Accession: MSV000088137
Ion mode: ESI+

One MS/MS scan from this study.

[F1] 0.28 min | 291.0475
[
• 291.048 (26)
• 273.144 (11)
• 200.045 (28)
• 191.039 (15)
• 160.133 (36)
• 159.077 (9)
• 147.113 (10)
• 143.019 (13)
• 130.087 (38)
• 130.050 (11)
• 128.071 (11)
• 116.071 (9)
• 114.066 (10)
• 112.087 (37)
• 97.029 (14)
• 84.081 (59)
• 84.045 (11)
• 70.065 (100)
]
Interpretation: Fragments with one fitting formula: 159.077 C6H11N2O3+, 130.087 C6H12NO2+, 130.050 C5H8NO3+, 128.071 C6H10NO2+, 116.071 C5H10NO2+, 114.066 C4H8N3O+, 112.087 C5H10N3+, 97.029 C5H5O2+, 84.081 C5H10N+, 84.045 C4H6NO+, 70.065 C4H8N+. Formula: undetermined. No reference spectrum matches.
